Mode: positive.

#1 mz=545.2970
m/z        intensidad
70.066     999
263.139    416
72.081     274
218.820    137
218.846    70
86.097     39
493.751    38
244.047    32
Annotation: Ion C28H41N4O7+, likely [M+H]+ of C28H40N4O7; structure open. tR 3.8 min.
Assigned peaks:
  m/z 263.139 C14H19N2O3+
  m/z 72.081 C4H10N+
  m/z 70.066 C4H8N+

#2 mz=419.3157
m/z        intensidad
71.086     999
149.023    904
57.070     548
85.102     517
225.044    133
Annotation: Ion C26H43O4+, likely [M+H]+ of C26H42O4; structure open. Class: Benzene and substituted derivatives. tR 3.7 min.
Possible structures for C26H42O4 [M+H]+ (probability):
  Diisononyl phthalate, CC(C)CCCCCCOC(=O)c1ccccc1C(=O)OCCCCCCC(C)C, p=30%
  Bis(3,5,5-trimethylhexyl) phthalate, CC(CCOC(=O)c1ccccc1C(=O)OCCC(C)CC(C)(C)C)CC(C)(C)C, p=5%
  bis(2,4-dimethylheptyl) benzene-1,2-dicarboxylate, CCCC(C)CC(C)COC(=O)c1ccccc1C(=O)OCC(C)CC(C)CCC, p=3%
  other, p=62%
Assigned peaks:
  m/z 149.023 C8H5O3+
  m/z 85.102 C6H13+
  m/z 71.086 C5H11+
  m/z 57.070 C4H9+

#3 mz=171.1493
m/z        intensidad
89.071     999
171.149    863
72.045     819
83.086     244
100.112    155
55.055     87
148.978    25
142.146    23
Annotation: Ion C9H19N2O+, likely [M+H]+ of C9H18N2O; structure open. tR 3.7 min.
Possible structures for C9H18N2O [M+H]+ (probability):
  3-Cyclohexyl-1,1-dimethylurea, CN(C)C(=O)NC1CCCCC1, p=28%
  other, p=72%
Assigned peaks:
  m/z 171.149 precursor
  m/z 100.112 C6H14N+ loss of C3H5NO
  m/z 89.071 C3H9N2O+ loss of C6H10
  m/z 83.086 C6H11+ loss of C3H8N2O
  m/z 72.045 C3H6NO+ loss of C6H13N
  m/z 55.055 C4H7+

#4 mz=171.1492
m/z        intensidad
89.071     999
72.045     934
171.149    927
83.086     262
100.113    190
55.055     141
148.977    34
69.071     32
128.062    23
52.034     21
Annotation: Ion C9H19N2O+, likely [M+H]+ of C9H18N2O; structure open. tR 3.8 min.
Possible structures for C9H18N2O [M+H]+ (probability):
  3-Cyclohexyl-1,1-dimethylurea, CN(C)C(=O)NC1CCCCC1, p=28%
  other, p=72%
Assigned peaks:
  m/z 171.149 precursor
  m/z 100.113 C6H14N+ loss of C3H5NO
  m/z 89.071 C3H9N2O+ loss of C6H10
  m/z 83.086 C6H11+ loss of C3H8N2O
  m/z 72.045 C3H6NO+ loss of C6H13N
  m/z 55.055 C4H7+

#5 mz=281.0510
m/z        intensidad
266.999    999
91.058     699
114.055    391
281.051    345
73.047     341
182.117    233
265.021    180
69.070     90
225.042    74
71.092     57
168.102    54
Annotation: Likely siloxane background ion. tR 3.8 min.

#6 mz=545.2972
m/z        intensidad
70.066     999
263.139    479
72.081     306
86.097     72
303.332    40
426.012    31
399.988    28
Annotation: Ion C28H41N4O7+, likely [M+H]+ of C28H40N4O7; structure open. tR 3.9 min.
Assigned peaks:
  m/z 263.139 C14H19N2O3+
  m/z 86.097 C5H12N+
  m/z 72.081 C4H10N+
  m/z 70.066 C4H8N+

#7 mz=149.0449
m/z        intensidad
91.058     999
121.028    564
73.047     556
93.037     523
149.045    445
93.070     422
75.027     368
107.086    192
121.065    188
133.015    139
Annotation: Ion formula probably C5H9O5+. This scan alone may not settle the call. Much of the strong signal is not assigned to this ion. tR 3.8 min.

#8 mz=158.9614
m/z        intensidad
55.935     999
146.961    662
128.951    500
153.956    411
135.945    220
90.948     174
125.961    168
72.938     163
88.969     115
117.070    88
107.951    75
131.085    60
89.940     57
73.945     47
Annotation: Likely inorganic or metal-containing ion. tR 3.7 min.

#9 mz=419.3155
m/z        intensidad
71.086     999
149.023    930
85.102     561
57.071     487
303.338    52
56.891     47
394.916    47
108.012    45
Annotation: Ion C26H43O4+, likely [M+H]+ of C26H42O4; structure open. Class: Benzene and substituted derivatives. tR 4.0 min.
Possible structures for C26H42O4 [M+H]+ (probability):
  Diisononyl phthalate, CC(C)CCCCCCOC(=O)c1ccccc1C(=O)OCCCCCCC(C)C, p=30%
  Bis(3,5,5-trimethylhexyl) phthalate, CC(CCOC(=O)c1ccccc1C(=O)OCCC(C)CC(C)(C)C)CC(C)(C)C, p=5%
  bis(2,4-dimethylheptyl) benzene-1,2-dicarboxylate, CCCC(C)CC(C)COC(=O)c1ccccc1C(=O)OCC(C)CC(C)CCC, p=3%
  other, p=62%
Assigned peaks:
  m/z 149.023 C8H5O3+
  m/z 85.102 C6H13+
  m/z 71.086 C5H11+
  m/z 57.071 C4H9+

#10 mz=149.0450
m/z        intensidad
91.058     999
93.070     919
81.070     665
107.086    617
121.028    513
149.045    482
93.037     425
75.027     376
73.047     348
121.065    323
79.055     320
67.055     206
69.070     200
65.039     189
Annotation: Ion formula probably C5H9O5+. This scan alone may not settle the call. Much of the strong signal is not assigned to this ion. tR 3.9 min.

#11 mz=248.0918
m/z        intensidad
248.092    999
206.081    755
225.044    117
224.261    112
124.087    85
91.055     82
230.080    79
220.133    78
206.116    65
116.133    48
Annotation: The ion is C13H14NO4+. This scan alone may not settle the call. tR 3.7 min.
Assigned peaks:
  m/z 248.092 precursor
  m/z 206.081 C11H12NO3+ loss of C2H2O
  m/z 91.055 C7H7+

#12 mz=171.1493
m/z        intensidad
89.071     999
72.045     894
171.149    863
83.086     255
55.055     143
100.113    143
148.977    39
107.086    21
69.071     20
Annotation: Ion C9H19N2O+, likely [M+H]+ of C9H18N2O; structure open. tR 4.0 min.
Possible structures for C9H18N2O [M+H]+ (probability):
  3-Cyclohexyl-1,1-dimethylurea, CN(C)C(=O)NC1CCCCC1, p=28%
  other, p=72%
Assigned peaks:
  m/z 171.149 precursor
  m/z 100.113 C6H14N+ loss of C3H5NO
  m/z 89.071 C3H9N2O+ loss of C6H10
  m/z 83.086 C6H11+ loss of C3H8N2O
  m/z 72.045 C3H6NO+ loss of C6H13N
  m/z 55.055 C4H7+

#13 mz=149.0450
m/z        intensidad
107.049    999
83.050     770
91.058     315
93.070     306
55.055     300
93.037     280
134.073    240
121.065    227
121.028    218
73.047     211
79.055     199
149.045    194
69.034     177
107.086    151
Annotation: Ion formula probably C5H9O5+. Much of the strong signal is not assigned to this ion. tR 3.7 min.

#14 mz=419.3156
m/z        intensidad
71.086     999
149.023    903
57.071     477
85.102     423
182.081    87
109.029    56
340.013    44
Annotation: Ion C26H43O4+, likely [M+H]+ of C26H42O4; structure open. Class: Benzene and substituted derivatives. tR 3.9 min.
Possible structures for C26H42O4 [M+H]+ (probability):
  Diisononyl phthalate, CC(C)CCCCCCOC(=O)c1ccccc1C(=O)OCCCCCCC(C)C, p=30%
  Bis(3,5,5-trimethylhexyl) phthalate, CC(CCOC(=O)c1ccccc1C(=O)OCCC(C)CC(C)(C)C)CC(C)(C)C, p=5%
  bis(2,4-dimethylheptyl) benzene-1,2-dicarboxylate, CCCC(C)CC(C)COC(=O)c1ccccc1C(=O)OCC(C)CC(C)CCC, p=3%
  other, p=62%
Assigned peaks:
  m/z 149.023 C8H5O3+
  m/z 109.029 C6H5O2+
  m/z 85.102 C6H13+
  m/z 71.086 C5H11+
  m/z 57.071 C4H9+

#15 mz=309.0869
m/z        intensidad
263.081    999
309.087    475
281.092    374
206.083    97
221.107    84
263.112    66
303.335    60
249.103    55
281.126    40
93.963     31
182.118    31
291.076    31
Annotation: [M+H]+ of C17H12N2O4; best candidate, uncertain: Flazin, O=C(O)c1cc2c([nH]c3ccccc32)c(-c2ccc(CO)o2)n1. Class: Harmala alkaloids. tR 3.8 min.
Possible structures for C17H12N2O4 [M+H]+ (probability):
  Flazin, O=C(O)c1cc2c([nH]c3ccccc32)c(-c2ccc(CO)o2)n1, p=58%
  other, p=42%
Assigned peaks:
  m/z 309.087 precursor
  m/z 281.092 C16H13N2O3+ loss of CO
  m/z 263.081 C16H11N2O2+ loss of CH2O2
  m/z 221.107 C15H13N2+ loss of C2O4

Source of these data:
Listed for the study as a whole: Botrytis cinerea, Bacillus subtilis
Acquired on: Q Exactive HF
Study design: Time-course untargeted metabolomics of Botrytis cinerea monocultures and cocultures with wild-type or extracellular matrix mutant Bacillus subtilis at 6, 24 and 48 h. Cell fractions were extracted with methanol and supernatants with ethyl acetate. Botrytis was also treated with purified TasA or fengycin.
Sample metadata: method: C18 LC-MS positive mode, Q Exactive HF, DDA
Title: Botrytis-Bacillus - Interaction
